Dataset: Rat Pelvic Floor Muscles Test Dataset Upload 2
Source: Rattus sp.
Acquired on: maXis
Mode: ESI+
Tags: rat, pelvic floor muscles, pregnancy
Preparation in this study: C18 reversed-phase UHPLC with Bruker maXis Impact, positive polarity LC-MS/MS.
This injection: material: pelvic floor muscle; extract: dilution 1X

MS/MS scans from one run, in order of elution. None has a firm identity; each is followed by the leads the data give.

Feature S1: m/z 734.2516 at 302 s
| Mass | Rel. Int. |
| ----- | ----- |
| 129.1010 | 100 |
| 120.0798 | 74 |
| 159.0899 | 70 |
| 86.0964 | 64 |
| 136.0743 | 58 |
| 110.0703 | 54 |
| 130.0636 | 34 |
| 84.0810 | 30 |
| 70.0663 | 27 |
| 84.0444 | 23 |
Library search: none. No confident formula. Low-mass fragments fit 86.0964 C5H12N+, 84.0810 C5H10N+, 84.0444 C4H6NO+. Commonly read as 86.0964 (leucine or isoleucine immonium), 84.0810 (lysine or pipecolate immonium), 84.0444 (glutamate or glutamine fragment), though other structures fit.

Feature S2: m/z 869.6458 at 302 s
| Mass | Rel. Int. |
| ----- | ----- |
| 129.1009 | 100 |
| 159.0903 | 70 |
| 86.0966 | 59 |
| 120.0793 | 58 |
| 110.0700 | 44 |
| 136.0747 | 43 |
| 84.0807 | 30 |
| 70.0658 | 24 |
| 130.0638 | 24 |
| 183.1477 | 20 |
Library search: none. No confident formula. Low-mass fragments fit 159.0903 C10H11N2+, 130.0638 C9H8N+, 86.0966 C5H12N+, 84.0807 C5H10N+, 70.0658 C4H8N+. Commonly read as 159.0903 (tryptophan immonium), 130.0638 (indole methylene), 86.0966 (leucine or isoleucine immonium), though other structures fit.

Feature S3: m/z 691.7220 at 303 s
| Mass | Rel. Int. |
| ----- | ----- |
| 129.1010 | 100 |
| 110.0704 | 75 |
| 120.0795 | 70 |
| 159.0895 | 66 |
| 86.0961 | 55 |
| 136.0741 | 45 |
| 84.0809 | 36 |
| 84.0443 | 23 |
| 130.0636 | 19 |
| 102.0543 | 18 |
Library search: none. No confident formula. Low-mass fragments fit 102.0543 C4H8NO2+, 86.0961 C5H12N+, 84.0809 C5H10N+, 84.0443 C4H6NO+. Commonly read as 86.0961 (leucine or isoleucine immonium), 84.0809 (lysine or pipecolate immonium), 84.0443 (glutamate or glutamine fragment), though other structures fit.

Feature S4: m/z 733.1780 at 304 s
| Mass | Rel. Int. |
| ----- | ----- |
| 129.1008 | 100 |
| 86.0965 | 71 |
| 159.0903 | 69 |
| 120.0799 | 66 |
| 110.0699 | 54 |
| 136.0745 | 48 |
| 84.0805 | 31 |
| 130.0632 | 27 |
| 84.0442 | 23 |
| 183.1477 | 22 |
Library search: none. No confident formula. Low-mass fragments fit 159.0903 C10H11N2+, 86.0965 C5H12N+, 84.0805 C5H10N+, 84.0442 C4H6NO+. Commonly read as 159.0903 (tryptophan immonium), 86.0965 (leucine or isoleucine immonium), 84.0805 (lysine or pipecolate immonium), though other structures fit.

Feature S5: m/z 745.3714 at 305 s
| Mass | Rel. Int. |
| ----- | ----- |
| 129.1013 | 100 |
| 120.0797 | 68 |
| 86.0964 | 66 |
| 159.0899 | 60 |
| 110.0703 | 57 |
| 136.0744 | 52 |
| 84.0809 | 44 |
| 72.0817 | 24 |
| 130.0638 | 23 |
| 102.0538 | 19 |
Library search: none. No confident formula. Low-mass fragments fit 130.0638 C9H8N+, 102.0538 C4H8NO2+, 86.0964 C5H12N+, 84.0809 C5H10N+. Commonly read as 130.0638 (indole methylene), 86.0964 (leucine or isoleucine immonium), 84.0809 (lysine or pipecolate immonium), though other structures fit.

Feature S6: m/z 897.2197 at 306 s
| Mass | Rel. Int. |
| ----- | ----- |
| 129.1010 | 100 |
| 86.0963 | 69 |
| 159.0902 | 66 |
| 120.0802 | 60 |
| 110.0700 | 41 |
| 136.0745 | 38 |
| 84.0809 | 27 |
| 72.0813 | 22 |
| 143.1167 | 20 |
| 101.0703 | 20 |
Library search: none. No confident formula. Low-mass fragments fit 159.0902 C10H11N2+, 101.0703 C4H9N2O+, 86.0963 C5H12N+, 84.0809 C5H10N+, 72.0813 C4H10N+. Commonly read as 159.0902 (tryptophan immonium), 86.0963 (leucine or isoleucine immonium), 84.0809 (lysine or pipecolate immonium), though other structures fit.

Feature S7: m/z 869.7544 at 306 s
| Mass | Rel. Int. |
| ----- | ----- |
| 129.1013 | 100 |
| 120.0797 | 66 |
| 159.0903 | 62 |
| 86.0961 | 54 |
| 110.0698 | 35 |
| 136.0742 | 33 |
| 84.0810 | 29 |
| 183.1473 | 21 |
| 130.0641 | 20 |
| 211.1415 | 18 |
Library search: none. No confident formula. Low-mass fragments fit 159.0903 C10H11N2+, 130.0641 C9H8N+, 86.0961 C5H12N+, 84.0810 C5H10N+. Commonly read as 159.0903 (tryptophan immonium), 130.0641 (indole methylene), 86.0961 (leucine or isoleucine immonium), though other structures fit.

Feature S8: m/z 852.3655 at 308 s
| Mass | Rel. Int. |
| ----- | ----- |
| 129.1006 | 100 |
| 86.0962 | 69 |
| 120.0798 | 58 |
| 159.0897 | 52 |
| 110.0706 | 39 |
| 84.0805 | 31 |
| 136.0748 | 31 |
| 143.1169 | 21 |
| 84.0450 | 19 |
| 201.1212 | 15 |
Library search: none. No confident formula. Low-mass fragments fit 86.0962 C5H12N+, 84.0805 C5H10N+, 84.0450 C4H6NO+. Commonly read as 86.0962 (leucine or isoleucine immonium), 84.0805 (lysine or pipecolate immonium), 84.0450 (glutamate or glutamine fragment), though other structures fit.

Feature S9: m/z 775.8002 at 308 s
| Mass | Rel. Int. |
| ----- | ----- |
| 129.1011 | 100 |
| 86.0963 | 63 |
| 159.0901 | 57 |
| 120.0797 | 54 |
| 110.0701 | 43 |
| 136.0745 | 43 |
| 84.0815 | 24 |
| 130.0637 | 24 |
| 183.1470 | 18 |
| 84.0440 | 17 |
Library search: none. No confident formula. Low-mass fragments fit 159.0901 C10H11N2+, 86.0963 C5H12N+, 84.0440 C4H6NO+. Commonly read as 159.0901 (tryptophan immonium), 86.0963 (leucine or isoleucine immonium), 84.0440 (glutamate or glutamine fragment), though other structures fit.

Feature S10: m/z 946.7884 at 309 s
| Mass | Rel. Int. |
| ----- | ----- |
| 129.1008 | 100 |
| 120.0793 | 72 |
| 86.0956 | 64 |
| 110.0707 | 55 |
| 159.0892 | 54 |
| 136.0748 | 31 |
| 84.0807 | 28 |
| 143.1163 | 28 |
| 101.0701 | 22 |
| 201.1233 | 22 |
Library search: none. No confident formula. Low-mass fragments fit 101.0701 C4H9N2O+, 86.0956 C5H12N+, 84.0807 C5H10N+. Commonly read as 86.0956 (leucine or isoleucine immonium), 84.0807 (lysine or pipecolate immonium), though other structures fit.

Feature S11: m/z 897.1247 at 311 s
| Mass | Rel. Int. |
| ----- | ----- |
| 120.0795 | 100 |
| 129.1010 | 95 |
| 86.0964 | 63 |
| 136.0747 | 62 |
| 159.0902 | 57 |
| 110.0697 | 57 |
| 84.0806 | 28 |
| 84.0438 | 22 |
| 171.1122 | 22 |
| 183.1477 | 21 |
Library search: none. No confident formula. Low-mass fragments fit 159.0902 C10H11N2+, 86.0964 C5H12N+, 84.0806 C5H10N+, 84.0438 C4H6NO+. Commonly read as 159.0902 (tryptophan immonium), 86.0964 (leucine or isoleucine immonium), 84.0806 (lysine or pipecolate immonium), though other structures fit.

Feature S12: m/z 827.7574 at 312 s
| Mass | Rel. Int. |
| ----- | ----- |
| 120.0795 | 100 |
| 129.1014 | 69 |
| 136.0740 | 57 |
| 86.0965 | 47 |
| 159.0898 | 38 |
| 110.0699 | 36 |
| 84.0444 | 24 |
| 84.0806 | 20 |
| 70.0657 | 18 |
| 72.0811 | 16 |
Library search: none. No confident formula. Low-mass fragments fit 86.0965 C5H12N+, 84.0806 C5H10N+, 84.0444 C4H6NO+, 72.0811 C4H10N+, 70.0657 C4H8N+. Commonly read as 86.0965 (leucine or isoleucine immonium), 84.0806 (lysine or pipecolate immonium), 84.0444 (glutamate or glutamine fragment), though other structures fit.

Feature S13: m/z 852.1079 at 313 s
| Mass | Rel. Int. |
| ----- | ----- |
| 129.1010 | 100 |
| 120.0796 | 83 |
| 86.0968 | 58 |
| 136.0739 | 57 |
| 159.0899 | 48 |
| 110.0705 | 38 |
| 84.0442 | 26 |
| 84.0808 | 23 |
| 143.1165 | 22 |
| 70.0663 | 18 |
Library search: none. No confident formula. Low-mass fragments fit 86.0968 C5H12N+, 84.0808 C5H10N+, 84.0442 C4H6NO+. Commonly read as 86.0968 (leucine or isoleucine immonium), 84.0808 (lysine or pipecolate immonium), 84.0442 (glutamate or glutamine fragment), though other structures fit.

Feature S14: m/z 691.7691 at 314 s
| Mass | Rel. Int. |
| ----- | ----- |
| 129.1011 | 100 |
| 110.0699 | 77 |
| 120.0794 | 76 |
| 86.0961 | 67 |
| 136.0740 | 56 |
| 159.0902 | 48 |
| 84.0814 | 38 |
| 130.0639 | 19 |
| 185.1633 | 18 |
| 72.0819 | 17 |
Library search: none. No confident formula. Low-mass fragments fit 159.0902 C10H11N2+, 130.0639 C9H8N+, 86.0961 C5H12N+, 84.0814 C5H10N+. Commonly read as 159.0902 (tryptophan immonium), 130.0639 (indole methylene), 86.0961 (leucine or isoleucine immonium), though other structures fit.

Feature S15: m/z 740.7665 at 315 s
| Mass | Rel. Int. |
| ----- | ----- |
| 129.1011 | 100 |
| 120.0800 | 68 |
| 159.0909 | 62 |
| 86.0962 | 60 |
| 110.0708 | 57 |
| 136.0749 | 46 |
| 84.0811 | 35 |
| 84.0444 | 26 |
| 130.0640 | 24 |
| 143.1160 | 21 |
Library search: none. No confident formula. Low-mass fragments fit 130.0640 C9H8N+, 86.0962 C5H12N+, 84.0811 C5H10N+, 84.0444 C4H6NO+. Commonly read as 130.0640 (indole methylene), 86.0962 (leucine or isoleucine immonium), 84.0811 (lysine or pipecolate immonium), though other structures fit.

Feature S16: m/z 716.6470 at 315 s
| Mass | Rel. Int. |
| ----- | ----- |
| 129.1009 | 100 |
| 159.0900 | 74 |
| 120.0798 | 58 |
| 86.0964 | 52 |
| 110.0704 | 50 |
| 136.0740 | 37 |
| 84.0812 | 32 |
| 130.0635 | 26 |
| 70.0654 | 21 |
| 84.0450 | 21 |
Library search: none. No confident formula. Low-mass fragments fit 86.0964 C5H12N+, 84.0812 C5H10N+, 84.0450 C4H6NO+, 70.0654 C4H8N+. Commonly read as 86.0964 (leucine or isoleucine immonium), 84.0812 (lysine or pipecolate immonium), 84.0450 (glutamate or glutamine fragment), though other structures fit.

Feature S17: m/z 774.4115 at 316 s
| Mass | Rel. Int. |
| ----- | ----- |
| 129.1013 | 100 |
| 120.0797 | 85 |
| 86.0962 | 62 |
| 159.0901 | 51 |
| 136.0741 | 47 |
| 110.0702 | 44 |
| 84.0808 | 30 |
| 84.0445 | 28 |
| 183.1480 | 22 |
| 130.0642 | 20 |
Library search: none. No confident formula. Low-mass fragments fit 159.0901 C10H11N2+, 130.0642 C9H8N+, 86.0962 C5H12N+, 84.0808 C5H10N+, 84.0445 C4H6NO+. Commonly read as 159.0901 (tryptophan immonium), 130.0642 (indole methylene), 86.0962 (leucine or isoleucine immonium), though other structures fit.

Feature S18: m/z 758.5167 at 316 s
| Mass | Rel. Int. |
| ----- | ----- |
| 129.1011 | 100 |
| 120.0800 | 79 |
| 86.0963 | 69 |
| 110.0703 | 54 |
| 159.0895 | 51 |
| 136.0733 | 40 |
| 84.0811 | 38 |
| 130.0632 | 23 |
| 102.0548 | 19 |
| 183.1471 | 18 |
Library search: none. No confident formula. Low-mass fragments fit 102.0548 C4H8NO2+, 86.0963 C5H12N+, 84.0811 C5H10N+. Commonly read as 86.0963 (leucine or isoleucine immonium), 84.0811 (lysine or pipecolate immonium), though other structures fit.

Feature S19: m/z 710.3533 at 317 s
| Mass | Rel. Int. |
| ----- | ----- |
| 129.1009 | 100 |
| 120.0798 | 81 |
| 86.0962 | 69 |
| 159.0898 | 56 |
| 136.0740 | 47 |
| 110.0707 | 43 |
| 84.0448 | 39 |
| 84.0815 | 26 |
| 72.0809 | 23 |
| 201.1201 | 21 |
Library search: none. No confident formula. Low-mass fragments fit 86.0962 C5H12N+, 84.0448 C4H6NO+, 72.0809 C4H10N+. Commonly read as 86.0962 (leucine or isoleucine immonium), 84.0448 (glutamate or glutamine fragment), though other structures fit.

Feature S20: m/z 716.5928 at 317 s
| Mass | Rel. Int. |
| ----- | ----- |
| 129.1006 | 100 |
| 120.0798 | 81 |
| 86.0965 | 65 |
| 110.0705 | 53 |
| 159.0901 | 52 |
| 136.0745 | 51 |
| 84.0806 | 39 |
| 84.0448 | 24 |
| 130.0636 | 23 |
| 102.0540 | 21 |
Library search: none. No confident formula. Low-mass fragments fit 159.0901 C10H11N2+, 102.0540 C4H8NO2+, 86.0965 C5H12N+, 84.0806 C5H10N+, 84.0448 C4H6NO+. Commonly read as 159.0901 (tryptophan immonium), 86.0965 (leucine or isoleucine immonium), 84.0806 (lysine or pipecolate immonium), though other structures fit.

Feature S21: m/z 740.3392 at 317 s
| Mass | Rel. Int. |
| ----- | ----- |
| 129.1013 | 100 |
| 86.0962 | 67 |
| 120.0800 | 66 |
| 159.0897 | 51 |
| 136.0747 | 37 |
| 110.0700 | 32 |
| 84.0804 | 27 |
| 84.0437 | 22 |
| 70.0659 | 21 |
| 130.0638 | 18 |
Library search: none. No confident formula. Low-mass fragments fit 130.0638 C9H8N+, 86.0962 C5H12N+, 84.0804 C5H10N+, 84.0437 C4H6NO+, 70.0659 C4H8N+. Commonly read as 130.0638 (indole methylene), 86.0962 (leucine or isoleucine immonium), 84.0804 (lysine or pipecolate immonium), though other structures fit.

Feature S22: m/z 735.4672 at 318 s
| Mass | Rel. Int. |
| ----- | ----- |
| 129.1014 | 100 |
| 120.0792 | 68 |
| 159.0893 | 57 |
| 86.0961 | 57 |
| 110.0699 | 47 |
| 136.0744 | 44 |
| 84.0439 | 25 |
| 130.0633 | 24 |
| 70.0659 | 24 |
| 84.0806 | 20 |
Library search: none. No confident formula. Low-mass fragments fit 86.0961 C5H12N+, 84.0806 C5H10N+, 84.0439 C4H6NO+. Commonly read as 86.0961 (leucine or isoleucine immonium), 84.0806 (lysine or pipecolate immonium), 84.0439 (glutamate or glutamine fragment), though other structures fit.

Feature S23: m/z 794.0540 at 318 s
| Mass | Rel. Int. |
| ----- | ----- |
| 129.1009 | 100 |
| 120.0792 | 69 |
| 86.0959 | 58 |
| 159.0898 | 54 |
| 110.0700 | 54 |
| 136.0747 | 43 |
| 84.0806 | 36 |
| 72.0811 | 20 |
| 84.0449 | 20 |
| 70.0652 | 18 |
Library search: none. No confident formula. Low-mass fragments fit 86.0959 C5H12N+, 84.0806 C5H10N+, 84.0449 C4H6NO+, 72.0811 C4H10N+, 70.0652 C4H8N+. Commonly read as 86.0959 (leucine or isoleucine immonium), 84.0806 (lysine or pipecolate immonium), 84.0449 (glutamate or glutamine fragment), though other structures fit.

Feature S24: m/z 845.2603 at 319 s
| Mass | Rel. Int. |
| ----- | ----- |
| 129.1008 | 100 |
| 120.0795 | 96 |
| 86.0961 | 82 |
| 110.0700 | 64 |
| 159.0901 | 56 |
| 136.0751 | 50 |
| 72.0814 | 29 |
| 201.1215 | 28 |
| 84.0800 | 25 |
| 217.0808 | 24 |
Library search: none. No confident formula. Low-mass fragments fit 159.0901 C10H11N2+, 86.0961 C5H12N+, 84.0800 C5H10N+, 72.0814 C4H10N+. Commonly read as 159.0901 (tryptophan immonium), 86.0961 (leucine or isoleucine immonium), 84.0800 (lysine or pipecolate immonium), though other structures fit.

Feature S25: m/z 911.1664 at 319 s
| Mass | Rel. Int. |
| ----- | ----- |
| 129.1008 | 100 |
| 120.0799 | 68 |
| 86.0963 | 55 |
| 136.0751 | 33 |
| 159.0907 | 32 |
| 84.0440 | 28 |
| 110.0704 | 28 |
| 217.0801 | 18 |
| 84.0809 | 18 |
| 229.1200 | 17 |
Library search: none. No confident formula. Low-mass fragments fit 86.0963 C5H12N+, 84.0809 C5H10N+, 84.0440 C4H6NO+. Commonly read as 86.0963 (leucine or isoleucine immonium), 84.0809 (lysine or pipecolate immonium), 84.0440 (glutamate or glutamine fragment), though other structures fit.

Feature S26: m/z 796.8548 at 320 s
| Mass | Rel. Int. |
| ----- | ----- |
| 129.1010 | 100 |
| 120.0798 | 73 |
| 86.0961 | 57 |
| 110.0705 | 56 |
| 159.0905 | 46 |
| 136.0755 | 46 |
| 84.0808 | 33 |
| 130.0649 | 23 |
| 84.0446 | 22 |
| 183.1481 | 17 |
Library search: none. No confident formula. Low-mass fragments fit 159.0905 C10H11N2+, 136.0755 C8H10NO+, 130.0649 C9H8N+, 86.0961 C5H12N+, 84.0808 C5H10N+, 84.0446 C4H6NO+. Commonly read as 159.0905 (tryptophan immonium), 136.0755 (tyrosine immonium), 130.0649 (indole methylene), though other structures fit.

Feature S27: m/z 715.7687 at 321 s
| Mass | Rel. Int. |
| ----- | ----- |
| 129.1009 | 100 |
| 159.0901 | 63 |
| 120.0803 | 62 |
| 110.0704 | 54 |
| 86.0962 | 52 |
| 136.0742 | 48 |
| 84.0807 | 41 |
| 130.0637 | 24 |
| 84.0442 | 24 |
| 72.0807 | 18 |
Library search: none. No confident formula. Low-mass fragments fit 159.0901 C10H11N2+, 130.0637 C9H8N+, 86.0962 C5H12N+, 84.0807 C5H10N+, 84.0442 C4H6NO+, 72.0807 C4H10N+. Commonly read as 159.0901 (tryptophan immonium), 130.0637 (indole methylene), 86.0962 (leucine or isoleucine immonium), though other structures fit.

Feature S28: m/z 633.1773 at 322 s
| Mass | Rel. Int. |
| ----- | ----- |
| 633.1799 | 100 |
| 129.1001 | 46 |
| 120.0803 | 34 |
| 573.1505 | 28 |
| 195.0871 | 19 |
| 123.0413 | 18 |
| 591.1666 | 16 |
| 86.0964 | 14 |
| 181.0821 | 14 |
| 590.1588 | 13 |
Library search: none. No confident formula. Neutral losses: C2H2O to 591.1666. Low-mass fragments fit 86.0964 C5H12N+. Commonly read as 86.0964 (leucine or isoleucine immonium), though other structures fit.

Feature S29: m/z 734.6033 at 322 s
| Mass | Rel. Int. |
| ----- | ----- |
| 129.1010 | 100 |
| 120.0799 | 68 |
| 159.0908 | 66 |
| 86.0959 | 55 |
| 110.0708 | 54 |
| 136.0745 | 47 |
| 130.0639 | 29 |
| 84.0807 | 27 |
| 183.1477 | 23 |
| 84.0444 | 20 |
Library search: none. No confident formula. Low-mass fragments fit 130.0639 C9H8N+, 86.0959 C5H12N+, 84.0807 C5H10N+, 84.0444 C4H6NO+. Commonly read as 130.0639 (indole methylene), 86.0959 (leucine or isoleucine immonium), 84.0807 (lysine or pipecolate immonium), though other structures fit.

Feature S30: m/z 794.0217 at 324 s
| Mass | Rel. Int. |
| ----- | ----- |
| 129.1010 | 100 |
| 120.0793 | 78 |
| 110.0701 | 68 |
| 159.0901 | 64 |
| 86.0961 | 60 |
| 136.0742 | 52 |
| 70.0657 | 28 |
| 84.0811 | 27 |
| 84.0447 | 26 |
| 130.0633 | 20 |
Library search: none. No confident formula. Low-mass fragments fit 159.0901 C10H11N2+, 86.0961 C5H12N+, 84.0811 C5H10N+, 84.0447 C4H6NO+, 70.0657 C4H8N+. Commonly read as 159.0901 (tryptophan immonium), 86.0961 (leucine or isoleucine immonium), 84.0811 (lysine or pipecolate immonium), though other structures fit.
